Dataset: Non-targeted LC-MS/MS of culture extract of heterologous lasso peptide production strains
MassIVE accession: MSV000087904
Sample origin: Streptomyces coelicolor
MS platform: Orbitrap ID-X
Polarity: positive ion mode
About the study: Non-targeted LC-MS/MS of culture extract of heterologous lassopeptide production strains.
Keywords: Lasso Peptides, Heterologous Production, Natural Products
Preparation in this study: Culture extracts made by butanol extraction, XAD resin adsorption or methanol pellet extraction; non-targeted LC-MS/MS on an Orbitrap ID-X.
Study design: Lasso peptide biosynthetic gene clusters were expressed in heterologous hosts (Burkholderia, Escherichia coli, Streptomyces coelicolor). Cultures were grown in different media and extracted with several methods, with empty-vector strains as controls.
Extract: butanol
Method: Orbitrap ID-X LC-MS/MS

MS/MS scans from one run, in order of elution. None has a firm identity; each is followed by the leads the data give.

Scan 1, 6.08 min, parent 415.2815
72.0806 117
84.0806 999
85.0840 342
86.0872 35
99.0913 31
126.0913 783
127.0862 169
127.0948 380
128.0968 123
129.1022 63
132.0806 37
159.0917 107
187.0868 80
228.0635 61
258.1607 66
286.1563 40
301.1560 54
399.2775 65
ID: Small ions: 159.0917 C10H11N2+, 129.1022 C6H13N2O+, 126.0913 C7H12NO+, 84.0806 C5H10N+, 72.0806 C4H10N+. Often a marker: 84.0806 (lysine or pipecolate immonium); isomers are possible.

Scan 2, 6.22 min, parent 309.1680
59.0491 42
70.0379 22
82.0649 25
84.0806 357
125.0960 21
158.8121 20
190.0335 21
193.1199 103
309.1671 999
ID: Small ions: 125.0960 C8H13O+, 84.0806 C5H10N+, 82.0649 C5H8N+, 59.0491 C3H7O+. Often a marker: 84.0806 (lysine or pipecolate immonium); isomers are possible.

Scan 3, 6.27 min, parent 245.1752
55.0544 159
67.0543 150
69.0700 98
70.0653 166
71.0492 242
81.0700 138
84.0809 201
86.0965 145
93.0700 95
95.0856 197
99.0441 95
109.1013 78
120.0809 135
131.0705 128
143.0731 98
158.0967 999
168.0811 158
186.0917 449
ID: Small ions: 158.0967 C11H12N+, 131.0705 C6H11O3+, 120.0809 C8H10N+, 109.1013 C8H13+, 99.0441 C5H7O2+, 95.0856 C7H11+, 86.0965 C5H12N+, 84.0809 C5H10N+, 81.0700 C6H9+, 71.0492 C4H7O+, 70.0653 C4H8N+, 69.0700 C5H9+, 67.0543 C5H7+, 55.0544 C4H7+. Often a marker: 84.0809 (lysine or pipecolate immonium), 70.0653 (proline immonium); isomers are possible.

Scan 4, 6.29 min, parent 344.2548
70.0652 29
72.0807 849 C4H10N+
84.0807 164 C5H10N+
86.0963 999 C5H12N+
100.0391 22
102.0914 21
129.1024 55 C6H13N2O+
132.1022 43 C6H14NO2+
143.1181 642 C7H15N2O+
157.0973 44 C7H13N2O2+
171.1132 73 C8H15N2O2+
188.1650 372 C10H22NO2+
214.1446 26
245.1870 199 C12H25N2O3+
ID: Likely formula C17H33N3O4 ([M+H]+, ion C17H34N3O4+). Estimated probability 0.80.
Possible structures for C17H33N3O4 [M+H]+ (probability): Val-Ile-Ile, CCC(C)C(NC(=O)C(NC(=O)C(N)C(C)C)C(C)CC)C(=O)O: 0.14 | Leu-Val-Ile, CCC(C)C(NC(=O)C(NC(=O)C(N)CC(C)C)C(C)C)C(=O)O: 0.09 | Ile-Val-Ile, CCC(C)C(N)C(=O)NC(C(=O)NC(C(=O)O)C(C)CC)C(C)C: 0.06 | Val-Ile-Leu, CCC(C)C(NC(=O)C(N)C(C)C)C(=O)NC(CC(C)C)C(=O)O: 0.05 | none of these: 0.66

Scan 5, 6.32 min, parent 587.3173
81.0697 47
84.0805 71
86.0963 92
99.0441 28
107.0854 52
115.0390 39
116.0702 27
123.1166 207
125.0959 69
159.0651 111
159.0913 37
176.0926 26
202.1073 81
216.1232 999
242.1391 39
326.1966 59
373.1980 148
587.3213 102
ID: Small ions: 125.0959 C8H13O+, 123.1166 C9H15+, 107.0854 C8H11+, 86.0963 C5H12N+, 84.0805 C5H10N+. Ranked ion formulas (unconfirmed): C28H47N2O11+ 0.20.

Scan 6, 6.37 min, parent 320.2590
84.0807 66 C5H10N+
85.0842 26
91.0541 999 C7H7+
100.0391 35
102.0914 77 C5H12NO+
103.0947 40
201.1240 37
202.1271 60
228.1967 290 C13H26NO2+
320.2597 264 C20H34NO2+ (precursor)
ID: Likely formula C20H33NO2 ([M+H]+, ion C20H34NO2+). Estimated probability 0.71.
Possible structures (probability): CC1CC(C)(C)OC(C(C)(C)C[N+](C)(C)Cc2ccccc2)O1 as [M]+: 0.14 | benzyl N-dodecylcarbamate, CCCCCCCCCCCCNC(=O)OCc1ccccc1 as [M+H]+: 0.06 | none of these: 0.80

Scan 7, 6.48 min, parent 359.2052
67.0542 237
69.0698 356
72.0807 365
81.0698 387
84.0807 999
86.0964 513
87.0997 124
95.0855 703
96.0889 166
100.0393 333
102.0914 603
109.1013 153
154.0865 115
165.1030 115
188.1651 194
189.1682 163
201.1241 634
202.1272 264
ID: Small ions: 165.1030 C9H13N2O+, 154.0865 C8H12NO2+, 109.1013 C8H13+, 102.0914 C5H12NO+, 100.0393 C4H6NO2+, 95.0855 C7H11+, 86.0964 C5H12N+, 84.0807 C5H10N+, 81.0698 C6H9+, 72.0807 C4H10N+, 69.0698 C5H9+, 67.0542 C5H7+. Often a marker: 86.0964 (leucine or isoleucine immonium), 84.0807 (lysine or pipecolate immonium); isomers are possible.

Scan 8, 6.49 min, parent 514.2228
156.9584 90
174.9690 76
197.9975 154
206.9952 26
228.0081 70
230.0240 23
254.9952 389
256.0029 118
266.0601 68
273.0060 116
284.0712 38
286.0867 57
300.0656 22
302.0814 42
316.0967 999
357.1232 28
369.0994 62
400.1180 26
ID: Ranked ion formulas (unconfirmed): C23H36N3O8S+ 0.24.

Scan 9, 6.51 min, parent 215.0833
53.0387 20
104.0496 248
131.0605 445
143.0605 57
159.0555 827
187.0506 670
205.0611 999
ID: Precursor loses C2H4 to 187.0506. Small ions: 143.0605 C9H7N2+, 131.0605 C8H7N2+, 104.0496 C7H6N+.

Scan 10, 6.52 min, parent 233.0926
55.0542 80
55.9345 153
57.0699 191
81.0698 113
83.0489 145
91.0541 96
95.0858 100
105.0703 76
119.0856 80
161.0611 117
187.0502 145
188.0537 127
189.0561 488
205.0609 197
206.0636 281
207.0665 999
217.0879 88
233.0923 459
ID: Composition C12H13N2O3+; not identified further. This scan alone may not settle the call.

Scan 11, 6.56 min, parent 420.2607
72.0809 53
84.0809 63
86.0963 33
87.0440 57 C4H7O2+
89.0597 526 C4H9O2+ (piece *CCOCCO)
91.0542 50 C7H7+
93.0699 182 C7H9+
95.0492 34
102.0916 41
119.0490 33
120.0808 73
121.0649 999 C8H9O+ (piece *CCOc1ccccc1)
133.0861 264 C6H13O3+ (piece *CCOCCOCCO)
147.0806 62 C10H11O+
165.0914 376 C10H13O2+ (piece *CCOCCOc1ccccc1)
177.1133 38
209.1187 83
293.9945 25
ID: [M+NH4]+ of C20H34O8, probably OCCOCCOCCOCCOCCOCCOCCOc1ccccc1. Class: Phenol ethers. Estimated probability 0.78.
Possible structures for C20H34O8 [M+NH4]+ (probability): OCCOCCOCCOCCOCCOCCOCCOc1ccccc1: 0.78 | none of these: 0.22

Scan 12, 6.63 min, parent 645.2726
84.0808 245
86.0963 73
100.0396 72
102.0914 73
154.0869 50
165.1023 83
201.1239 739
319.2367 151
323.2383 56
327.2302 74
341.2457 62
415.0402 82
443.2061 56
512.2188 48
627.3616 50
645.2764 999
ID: Small ions: 165.1023 C9H13N2O+, 154.0869 C8H12NO2+, 102.0914 C5H12NO+, 100.0396 C4H6NO2+, 86.0963 C5H12N+, 84.0808 C5H10N+. Often a marker: 84.0808 (lysine or pipecolate immonium); isomers are possible.

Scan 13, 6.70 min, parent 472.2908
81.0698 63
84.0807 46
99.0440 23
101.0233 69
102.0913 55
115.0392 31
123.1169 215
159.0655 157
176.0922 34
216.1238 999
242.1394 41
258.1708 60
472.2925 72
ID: Ranked ion formulas (unconfirmed): C24H42NO8+ 0.84. If C24H42NO8+: fragment formulas: 258.1708 C13H24NO4+, 242.1394 C12H20NO4+, 216.1238 C10H18NO4+, 159.0655 C7H11O4+, 123.1169 C9H15+, 101.0233 C4H5O3+, 81.0698 C6H9+.

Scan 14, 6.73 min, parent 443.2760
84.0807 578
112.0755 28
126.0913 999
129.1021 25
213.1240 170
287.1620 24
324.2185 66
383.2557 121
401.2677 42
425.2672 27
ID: Ranked ion formulas (unconfirmed): C22H39N2O7+ 0.73. The first would be C22H38N2O7 as [M+H]+. If C22H39N2O7+: fragments: 383.2557 C20H35N2O5+, 324.2185 C18H30NO4+, 213.1240 C10H17N2O3+, 126.0913 C7H12NO+, 84.0807 C5H10N+.

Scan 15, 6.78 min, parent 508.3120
70.0651 50
78.0645 33
86.0962 50
87.0439 75 C4H7O2+
89.0596 614 C4H9O2+ (piece *CCOCCO)
93.0699 130 C7H9+
121.0649 999 C8H9O+ (piece *CCOc1ccccc1)
133.0860 333 C6H13O3+ (piece *CCOCCOCCO)
165.0914 371 C10H13O2+ (piece *CCOCCOc1ccccc1)
177.1118 66 C8H17O4+ (piece *CCOCCOCCOCCO)
209.1184 127
ID: [M+NH4]+ of C24H42O10, probably OCCOCCOCCOCCOCCOCCOCCOCCOCCOc1ccccc1. Class: Phenol ethers. Estimated probability 0.76.
Possible structures for C24H42O10 [M+NH4]+ (probability): OCCOCCOCCOCCOCCOCCOCCOCCOCCOc1ccccc1: 0.76 | none of these: 0.24

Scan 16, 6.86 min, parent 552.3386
87.0440 105 C4H7O2+
89.0596 639 C4H9O2+ (piece *CCOCCO)
91.0542 27
93.0699 119 C7H9+
95.0491 28
119.0488 20
121.0649 999 C8H9O+ (piece *CCOc1ccccc1)
131.0701 30
133.0860 397 C6H13O3+ (piece *CCOCCOCCO)
147.0807 83 C10H11O+
149.0967 22
165.0914 484 C10H13O2+ (piece *CCOCCOc1ccccc1)
177.1126 69 C8H17O4+ (piece *CCOCCOCCOCCO)
209.1183 99 C12H17O3+ (piece *CCOCCOCCOc1ccccc1)
221.1391 20
535.3104 44 C26H47O11+
ID: [M+NH4]+ of C26H46O11, probably OCCOCCOCCOCCOCCOCCOCCOCCOCCOCCOc1ccccc1. Class: Phenol ethers. Estimated probability 0.74.
Possible structures for C26H46O11 [M+NH4]+ (probability): OCCOCCOCCOCCOCCOCCOCCOCCOCCOCCOc1ccccc1: 0.74 | none of these: 0.26

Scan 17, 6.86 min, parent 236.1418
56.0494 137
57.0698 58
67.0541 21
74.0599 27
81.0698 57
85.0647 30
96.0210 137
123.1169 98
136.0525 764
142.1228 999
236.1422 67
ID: Small ions: 142.1228 C8H16NO+, 81.0698 C6H9+, 57.0698 C4H9+, 56.0494 C3H6N+.

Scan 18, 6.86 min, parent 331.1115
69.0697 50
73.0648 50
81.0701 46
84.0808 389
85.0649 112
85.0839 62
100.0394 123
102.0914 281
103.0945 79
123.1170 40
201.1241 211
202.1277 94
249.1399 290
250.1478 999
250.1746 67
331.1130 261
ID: Small ions: 102.0914 C5H12NO+, 100.0394 C4H6NO2+, 85.0649 C5H9O+, 84.0808 C5H10N+, 73.0648 C4H9O+, 69.0697 C5H9+. Often a marker: 84.0808 (lysine or pipecolate immonium); isomers are possible.

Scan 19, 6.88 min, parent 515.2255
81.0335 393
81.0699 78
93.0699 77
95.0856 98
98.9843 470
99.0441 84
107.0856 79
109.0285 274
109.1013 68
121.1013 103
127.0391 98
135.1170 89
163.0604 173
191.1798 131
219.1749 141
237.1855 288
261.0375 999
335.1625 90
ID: Ranked ion formulas (unconfirmed): C21H40O12P+ 0.74; C26H36NaO9+ 0.20. The first would be C21H39O12P as [M+H]+. If C21H40O12P+: main product ions: 335.1625 C15H28O6P+, 261.0375 C6H14O9P+, 237.1855 C15H25O2+, 219.1749 C15H23O+, 191.1798 C14H23+, 163.0604 C6H11O5+, 135.1170 C10H15+, 127.0391 C6H7O3+, 121.1013 C9H13+, 109.1013 C8H13+, 109.0285 C6H5O2+, 107.0856 C8H11+, 99.0441 C5H7O2+, 98.9843 H4O4P+, 95.0856 C7H11+, 93.0699 C7H9+, 81.0699 C6H9+, 81.0335 C5H5O+.

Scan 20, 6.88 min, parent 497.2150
79.0542 95 C6H7+
81.0335 577 C5H5O+
81.0699 130 C6H9+
93.0699 133 C7H9+
95.0855 140 C7H11+
98.9842 657 H4O4P+
107.0855 143 C8H11+
109.0285 365 C6H5O2+
109.1012 104 C8H13+
121.1012 168 C9H13+
127.0390 125 C6H7O3+
135.1169 127 C10H15+
153.0910 82 C9H13O2+
163.0602 231 C6H11O5+
191.1796 172 C14H23+
219.1747 182 C15H23O+
237.1852 321 C15H25O2+
261.0373 999 C6H14O9P+
ID: Best ion formula, uncertain: C21H38O11P+. Estimated probability 0.65.

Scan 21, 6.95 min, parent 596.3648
84.0808 61
86.0964 140
87.0440 152 C4H7O2+
89.0596 644 C4H9O2+ (piece *CCOCCO)
93.0697 151 C7H9+
116.0706 116
121.0649 999 C8H9O+ (piece *CCOc1ccccc1)
133.0860 300 C6H13O3+ (piece *CCOCCOCCO)
147.0811 63 C10H11O+
165.0914 376 C10H13O2+ (piece *CCOCCOc1ccccc1)
177.1128 61 C8H17O4+ (piece *CCOCCOCCOCCO)
183.1483 119
209.1183 112 C12H17O3+ (piece *CCOCCOCCOc1ccccc1)
211.1447 111
255.1729 93
295.8148 61
326.2065 84
580.3669 53
ID: [M+NH4]+ of C28H50O12, probably OCCOCCOCCOCCOCCOCCOCCOCCOCCOCCOCCOc1ccccc1. Class: Phenol ethers. Estimated probability 0.74.
Possible structures for C28H50O12 [M+NH4]+ (probability): OCCOCCOCCOCCOCCOCCOCCOCCOCCOCCOCCOc1ccccc1: 0.74 | none of these: 0.26

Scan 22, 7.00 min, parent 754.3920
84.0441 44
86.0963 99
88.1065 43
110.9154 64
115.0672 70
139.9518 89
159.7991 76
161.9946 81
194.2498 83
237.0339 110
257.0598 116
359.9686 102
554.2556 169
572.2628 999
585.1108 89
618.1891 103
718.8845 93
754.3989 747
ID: Small ions: 86.0963 C5H12N+. Ranked ion formulas (unconfirmed): C36H62NNaO12P+ 0.15.

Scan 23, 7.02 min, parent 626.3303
116.0705 192 C5H10NO2+
183.1492 681 C10H19N2O+
206.0562 110 C9H8N3O3+
211.1440 451 C11H19N2O2+
229.1548 40 C11H21N2O3+
273.1348 999 C14H17N4O2+
301.1298 568 C15H17N4O3+
326.2077 274
398.1826 207 C20H24N5O4+
511.2676 25
ID: Likely formula C31H43N7O7 ([M+H]+, ion C31H44N7O7+). Estimated probability 0.81.

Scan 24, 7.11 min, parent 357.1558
84.0807 326 C5H10N+
85.0841 49
100.0392 61 C4H6NO2+
100.0757 40
102.0914 177 C5H12NO+
114.0553 74 C5H8NO2+
159.0920 396 C10H11N2+
184.0875 473 C11H10N3+
186.1030 582 C11H12N3+
201.1241 120
202.0981 130 C11H12N3O+
214.0983 462 C12H12N3O+
230.0937 75
257.1043 999 C13H13N4O2+
258.0885 671
283.0840 428 C16H13NO4+•
301.0948 728
357.1571 415 C18H21N4O4+ (precursor)
ID: Best ion formula, uncertain: C18H21N4O4+. Estimated probability 0.70.
Possible structures for C18H20N4O4 [M+H]+ (probability): CCCCOC(=O)Cn1c2nc(=O)[nH]c(=O)c-2nc2cc(C)c(C)cc21 (in silico): 0.14 | none of these: 0.86

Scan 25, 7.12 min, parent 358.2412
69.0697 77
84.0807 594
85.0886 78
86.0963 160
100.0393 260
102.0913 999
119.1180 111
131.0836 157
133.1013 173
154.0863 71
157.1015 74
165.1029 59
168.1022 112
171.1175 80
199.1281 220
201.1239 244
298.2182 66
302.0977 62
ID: Small ions: 157.1015 C12H13+, 154.0863 C8H12NO2+, 133.1013 C10H13+, 119.1180 C5H15N2O+, 102.0913 C5H12NO+, 100.0393 C4H6NO2+, 86.0963 C5H12N+, 84.0807 C5H10N+, 69.0697 C5H9+. Often a marker: 86.0963 (leucine or isoleucine immonium), 84.0807 (lysine or pipecolate immonium); isomers are possible. Ranked ion formulas (unconfirmed): C19H36NO3S+ 0.22.
